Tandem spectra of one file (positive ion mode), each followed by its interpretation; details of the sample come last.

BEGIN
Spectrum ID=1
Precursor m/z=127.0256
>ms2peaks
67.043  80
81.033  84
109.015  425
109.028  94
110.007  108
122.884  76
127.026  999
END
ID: Ion formula C2H8NO3S+; adduct and structure open. What was isolated is the M+1 isotope of that ion. Retention time: 8.7 min. CE 40.

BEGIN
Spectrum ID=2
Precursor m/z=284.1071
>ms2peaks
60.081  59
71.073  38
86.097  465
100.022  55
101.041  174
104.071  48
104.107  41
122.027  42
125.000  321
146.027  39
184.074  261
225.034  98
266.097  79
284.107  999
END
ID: Losses from the precursor: H2O to 266.097, C3H9N to 225.034. Fragments with one fitting formula: 104.107 C5H14NO+, 104.071 C4H10NO2+, 86.097 C5H12N+, 60.081 C3H10N+. Retention time: 8.6 min. CE 40.

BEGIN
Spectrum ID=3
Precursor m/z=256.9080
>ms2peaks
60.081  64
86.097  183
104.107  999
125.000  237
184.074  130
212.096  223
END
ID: Unknown. Retention time: 8.6 min. CE 40.

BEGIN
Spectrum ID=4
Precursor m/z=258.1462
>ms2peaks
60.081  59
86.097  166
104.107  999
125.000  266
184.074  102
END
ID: Fragments with one fitting formula: 104.107 C5H14NO+, 86.097 C5H12N+, 60.081 C3H10N+. The spectrum may be mixed. Retention time: 8.6 min. CE 40.

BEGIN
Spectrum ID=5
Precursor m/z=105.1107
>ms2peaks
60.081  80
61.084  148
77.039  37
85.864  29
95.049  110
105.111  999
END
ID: Ion formula probably C5H14NO+. What was isolated is the M+1 isotope of that ion. The spectrum may be mixed. Retention time: 8.7 min. CE 40.

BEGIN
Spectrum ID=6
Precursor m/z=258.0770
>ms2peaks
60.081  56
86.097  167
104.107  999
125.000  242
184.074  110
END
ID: Fragments with one fitting formula: 104.107 C5H14NO+, 60.081 C3H10N+. The spectrum may be mixed. Retention time: 8.6 min. CE 40.

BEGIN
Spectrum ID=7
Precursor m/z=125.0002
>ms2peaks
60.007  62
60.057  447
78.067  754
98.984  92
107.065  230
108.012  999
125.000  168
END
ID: Ion formula C2H6O4P+; adduct and structure open. May be an in-source fragment. Some main peaks are unassigned, so the spectrum may be mixed. The spectrum may be mixed. Retention time: 8.6 min. CE 40.

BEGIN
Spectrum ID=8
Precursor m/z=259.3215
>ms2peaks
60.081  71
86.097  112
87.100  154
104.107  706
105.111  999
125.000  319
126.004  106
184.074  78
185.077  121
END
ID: No annotation. The spectrum may be mixed. Retention time: 8.6 min. CE 40.

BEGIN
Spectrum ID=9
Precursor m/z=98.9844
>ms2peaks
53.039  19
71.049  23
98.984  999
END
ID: Ion formula H4O4P+; adduct and structure open. May be an in-source fragment. Retention time: 8.6 min. CE 40.

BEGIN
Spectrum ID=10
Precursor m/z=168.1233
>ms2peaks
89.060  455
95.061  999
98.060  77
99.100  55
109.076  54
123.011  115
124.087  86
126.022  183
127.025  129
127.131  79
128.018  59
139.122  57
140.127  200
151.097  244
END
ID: Ion formula C6H18NO4+; adduct and structure open. The spectrum may be mixed. Retention time: 8.6 min. CE 40.

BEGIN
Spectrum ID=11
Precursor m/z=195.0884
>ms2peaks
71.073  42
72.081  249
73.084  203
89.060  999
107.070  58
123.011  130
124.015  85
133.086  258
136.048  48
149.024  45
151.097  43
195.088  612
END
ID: Candidate ion formulas, none certain: C8H11N4O2+ (38% of fragment height). Fragments with one fitting formula: 133.086 C6H13O3+, 107.070 C4H11O3+, 89.060 C4H9O2+, 72.081 C4H10N+. The spectrum may be mixed. Retention time: 8.6 min. CE 40.

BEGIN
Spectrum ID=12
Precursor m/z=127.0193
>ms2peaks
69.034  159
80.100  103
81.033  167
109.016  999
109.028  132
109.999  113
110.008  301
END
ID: Fragments with one fitting formula: 81.033 C5H5O+, 69.034 C4H5O+. The spectrum may be mixed. Retention time: 8.6 min. CE 40.

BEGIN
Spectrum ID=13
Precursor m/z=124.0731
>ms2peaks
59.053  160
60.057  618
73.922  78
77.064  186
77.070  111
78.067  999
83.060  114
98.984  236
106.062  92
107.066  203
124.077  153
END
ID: Losses from the precursor: CH2O2 to 78.067, CH2O2 + H2O to 60.057. Fragments with one fitting formula: 83.060 C4H7N2+. The spectrum may be mixed. Retention time: 8.6 min. CE 40.

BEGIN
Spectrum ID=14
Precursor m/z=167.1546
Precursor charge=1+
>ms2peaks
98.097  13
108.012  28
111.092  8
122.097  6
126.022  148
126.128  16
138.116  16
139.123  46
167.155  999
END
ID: Ion formula probably C10H19N2+. Retention time: 8.6 min. CE 40.

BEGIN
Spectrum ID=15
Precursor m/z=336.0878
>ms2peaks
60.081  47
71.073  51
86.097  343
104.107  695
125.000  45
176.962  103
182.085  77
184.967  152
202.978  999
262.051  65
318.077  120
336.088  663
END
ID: Candidate ion formulas, none certain: C14H19NNaO5S+ (87% of fragment height). Losses from the precursor: H2O to 318.077. Fragments with one fitting formula: 104.107 C5H14NO+, 86.097 C5H12N+. Retention time: 8.6 min. CE 40.

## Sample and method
Mass spectrometer: Thermo Q Exactive HF-X Orbitrap
This injection: method: positive ion data-dependent MS/MS; run type: pooled QC; material: Blood (serum); chromatography: HILIC; SeQuant ZIC- pHILIC (150 x 2.1mm,5um)
Project: Aromatic Microbial Metabolite Hippuric Acid Potentiates Pro-Inflammatory Responses in Macrophages through TLR-MyD88 Signaling and Lipid Remodeling - Non-targeted metabolomics of C57BL/6 mice infected with Escherichia coli
